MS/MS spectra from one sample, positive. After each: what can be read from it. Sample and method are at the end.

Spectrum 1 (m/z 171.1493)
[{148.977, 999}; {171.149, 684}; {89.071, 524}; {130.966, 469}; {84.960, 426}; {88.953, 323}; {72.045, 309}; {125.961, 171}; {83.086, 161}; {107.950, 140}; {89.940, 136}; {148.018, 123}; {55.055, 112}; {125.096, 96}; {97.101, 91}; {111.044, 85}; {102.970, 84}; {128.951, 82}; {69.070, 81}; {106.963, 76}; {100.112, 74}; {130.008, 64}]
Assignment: Best ion formula, uncertain: C9H19N2O+. Much of the strong signal is not assigned to this ion. RT 1.1 min.

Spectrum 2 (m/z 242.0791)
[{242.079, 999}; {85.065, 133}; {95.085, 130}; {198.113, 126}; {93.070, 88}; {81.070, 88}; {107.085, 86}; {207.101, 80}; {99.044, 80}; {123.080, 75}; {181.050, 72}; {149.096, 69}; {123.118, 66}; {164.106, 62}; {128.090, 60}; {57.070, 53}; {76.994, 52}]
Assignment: Best ion formula, uncertain: C9H17KNO4+. Another ion of the same compound would help confirm this. RT 1.1 min.
Fragment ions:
242.079 = precursor
123.118 = C9H15+
123.080 = C8H11O+
107.085 = C8H11+
99.044 = C5H7O2+
95.085 = C7H11+
93.070 = C7H9+
85.065 = C5H9O+
81.070 = C6H9+
57.070 = C4H9+

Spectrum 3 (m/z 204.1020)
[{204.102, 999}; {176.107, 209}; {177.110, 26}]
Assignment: Best ion formula, uncertain: C12H14NO2+. RT 1.1 min.
Fragment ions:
204.102 = precursor
176.107 = C11H14NO+ (loss of CO)

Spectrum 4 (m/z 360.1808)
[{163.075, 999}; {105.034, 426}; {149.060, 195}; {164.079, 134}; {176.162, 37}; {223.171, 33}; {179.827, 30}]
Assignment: Tentatively Di(propylene glycol) dibenzoate, CC(COCC(C)OC(=O)c1ccccc1)OC(=O)c1ccccc1 (C20H22O5, [M+NH4]+). Class: Benzene and substituted derivatives. RT 0.9 min.
Fragment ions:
163.075 = C10H11O2+
149.060 = C9H9O2+
105.034 = C7H5O+
Candidates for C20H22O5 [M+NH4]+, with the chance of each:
Di(propylene glycol) dibenzoate, CC(COCC(C)OC(=O)c1ccccc1)OC(=O)c1ccccc1, p=0.62
2-(2-benzoyloxypropoxy)propyl benzoate, CC(COC(=O)c1ccccc1)OCC(C)OC(=O)c1ccccc1, p=0.14
2-(1-benzoyloxypropan-2-yloxy)propyl benzoate, CC(COC(=O)c1ccccc1)OC(C)COC(=O)c1ccccc1, p=0.06
3-(3-benzoyloxypropoxy)propyl benzoate, O=C(OCCCOCCCOC(=O)c1ccccc1)c1ccccc1, p=0.04
none of these, p=0.14

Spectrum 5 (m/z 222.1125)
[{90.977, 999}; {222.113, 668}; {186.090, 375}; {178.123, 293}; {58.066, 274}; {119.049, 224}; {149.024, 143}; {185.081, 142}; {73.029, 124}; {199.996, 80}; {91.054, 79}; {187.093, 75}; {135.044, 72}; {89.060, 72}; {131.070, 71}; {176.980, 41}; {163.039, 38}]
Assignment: Best ion formula, uncertain: C12H16NO3+. RT 1.2 min.
Fragment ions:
222.113 = precursor
186.090 = C12H12NO+ (loss of 2 H2O)
178.123 = C11H16NO+ (loss of CO2)
149.024 = C8H5O3+ (loss of C4H11N)
135.044 = C8H7O2+ (loss of C4H9NO)
131.070 = C6H11O3+ (loss of C6H5N)
119.049 = C8H7O+
91.054 = C7H7+
73.029 = C3H5O2+
58.066 = C3H8N+

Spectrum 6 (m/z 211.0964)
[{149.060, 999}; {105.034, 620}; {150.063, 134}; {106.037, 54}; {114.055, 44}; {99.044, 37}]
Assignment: [M+H]+ of C11H14O4; a weak lead is 2-(2-Hydroxyethoxy)ethyl benzoate, O=C(OCCOCCO)c1ccccc1 or something close to it. RT 1.1 min.
Fragment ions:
149.060 = C9H9O2+ (loss of C2H6O2)
105.034 = C7H5O+
Candidates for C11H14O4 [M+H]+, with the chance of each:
2-(2-Hydroxyethoxy)ethyl benzoate, O=C(OCCOCCO)c1ccccc1, p=0.44
none of these, p=0.56

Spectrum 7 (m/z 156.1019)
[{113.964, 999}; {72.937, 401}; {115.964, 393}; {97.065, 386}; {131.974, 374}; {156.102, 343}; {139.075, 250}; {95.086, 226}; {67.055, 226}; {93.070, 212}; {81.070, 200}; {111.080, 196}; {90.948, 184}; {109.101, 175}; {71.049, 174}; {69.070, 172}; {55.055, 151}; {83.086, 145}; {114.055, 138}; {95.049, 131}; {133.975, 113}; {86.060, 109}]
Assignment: The ion is C8H14NO2+. RT 1.0 min.

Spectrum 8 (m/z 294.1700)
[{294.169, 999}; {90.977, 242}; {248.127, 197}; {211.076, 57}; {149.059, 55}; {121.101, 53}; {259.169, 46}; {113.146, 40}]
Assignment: Best ion formula, uncertain: C16H24NO4+. This scan alone may not settle the call. RT 1.0 min.

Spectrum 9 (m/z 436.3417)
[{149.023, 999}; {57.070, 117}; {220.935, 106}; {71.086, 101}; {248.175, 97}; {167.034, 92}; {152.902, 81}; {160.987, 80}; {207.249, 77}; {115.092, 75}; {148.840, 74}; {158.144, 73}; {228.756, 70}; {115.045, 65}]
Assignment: Likely formula C26H42O4 ([M+NH4]+, ion C26H46NO4+). This scan alone may not settle the call. RT 1.0 min.
Fragment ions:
167.034 = C8H7O4+
149.023 = C8H5O3+
71.086 = C5H11+
57.070 = C4H9+
Candidates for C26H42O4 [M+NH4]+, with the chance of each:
Dinonyl phthalate, CCCCCCCCCOC(=O)c1ccccc1C(=O)OCCCCCCCCC, p=0.10
Octyl decyl phthalate, CCCCCCCCCCOC(=O)c1ccccc1C(=O)OCCCCCCCC, p=0.05
1-O-heptyl 2-O-undecyl benzene-1,2-dicarboxylate, CCCCCCCCCCCOC(=O)c1ccccc1C(=O)OCCCCCCC, p=0.03
bis(2-ethylheptyl) benzene-1,2-dicarboxylate, CCCCCC(CC)COC(=O)c1ccccc1C(=O)OCC(CC)CCCCC, p=0.03
none of these, p=0.79

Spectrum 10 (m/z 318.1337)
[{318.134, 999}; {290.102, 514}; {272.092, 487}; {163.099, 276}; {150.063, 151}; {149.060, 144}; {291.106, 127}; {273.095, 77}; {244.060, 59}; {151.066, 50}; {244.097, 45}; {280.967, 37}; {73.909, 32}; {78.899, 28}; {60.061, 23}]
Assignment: Likely formula C17H19NO5 ([M+H]+, ion C17H20NO5+). This scan alone may not settle the call. RT 0.9 min.
Fragment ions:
318.134 = precursor
290.102 = C15H16NO5+ (loss of C2H4)
272.092 = C15H14NO4+ (loss of C2H6O)
244.097 = C14H14NO3+ (loss of C3H6O2)
244.060 = C13H10NO4+ (loss of C4H10O)
149.060 = C9H9O2+

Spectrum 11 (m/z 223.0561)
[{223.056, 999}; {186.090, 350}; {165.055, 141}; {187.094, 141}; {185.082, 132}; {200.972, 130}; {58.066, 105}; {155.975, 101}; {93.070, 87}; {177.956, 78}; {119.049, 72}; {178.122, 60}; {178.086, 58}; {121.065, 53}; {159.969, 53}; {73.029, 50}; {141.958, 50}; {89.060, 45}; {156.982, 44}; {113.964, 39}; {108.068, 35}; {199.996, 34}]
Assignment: Small ions: 93.070 C7H9+, 89.060 C4H9O2+, 73.029 C3H5O2+. RT 1.0 min.

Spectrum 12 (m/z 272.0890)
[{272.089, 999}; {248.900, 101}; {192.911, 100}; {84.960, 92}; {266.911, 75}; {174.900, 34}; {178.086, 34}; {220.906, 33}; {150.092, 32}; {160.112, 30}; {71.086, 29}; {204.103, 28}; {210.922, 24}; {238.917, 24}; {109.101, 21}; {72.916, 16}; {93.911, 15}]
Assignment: Reads as inorganic or metal-containing ion. RT 1.0 min.

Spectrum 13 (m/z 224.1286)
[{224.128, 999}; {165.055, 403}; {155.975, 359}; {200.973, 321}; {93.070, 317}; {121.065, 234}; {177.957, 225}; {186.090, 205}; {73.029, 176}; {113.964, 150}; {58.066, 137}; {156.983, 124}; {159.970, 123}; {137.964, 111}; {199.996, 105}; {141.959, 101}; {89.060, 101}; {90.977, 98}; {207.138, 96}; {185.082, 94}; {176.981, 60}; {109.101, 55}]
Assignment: The ion is C12H18NO3+. This scan alone may not settle the call. RT 1.1 min.

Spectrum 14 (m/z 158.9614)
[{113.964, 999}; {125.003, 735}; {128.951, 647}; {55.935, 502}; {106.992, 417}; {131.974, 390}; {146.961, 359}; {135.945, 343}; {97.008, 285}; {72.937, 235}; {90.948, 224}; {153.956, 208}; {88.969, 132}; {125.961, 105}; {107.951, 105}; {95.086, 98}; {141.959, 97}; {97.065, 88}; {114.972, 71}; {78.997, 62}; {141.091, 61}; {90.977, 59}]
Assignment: Reads as inorganic or metal-containing ion. RT 1.0 min.

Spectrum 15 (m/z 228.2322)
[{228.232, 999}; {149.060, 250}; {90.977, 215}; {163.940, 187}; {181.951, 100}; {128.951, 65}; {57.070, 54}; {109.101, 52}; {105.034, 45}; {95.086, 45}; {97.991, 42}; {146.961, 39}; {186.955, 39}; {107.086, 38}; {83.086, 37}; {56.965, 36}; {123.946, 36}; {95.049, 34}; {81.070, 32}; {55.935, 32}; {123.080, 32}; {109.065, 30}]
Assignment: Best ion formula, uncertain: C14H30NO+. This scan alone may not settle the call. RT 1.2 min.

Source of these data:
Organism or sample type: Homo sapiens
Instrument: Q Exactive
Study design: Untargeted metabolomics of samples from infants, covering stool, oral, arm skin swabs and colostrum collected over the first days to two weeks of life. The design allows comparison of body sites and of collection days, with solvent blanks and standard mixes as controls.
Extract: ethanol-water (9:1)
Method: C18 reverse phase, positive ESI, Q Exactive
Run type: standard
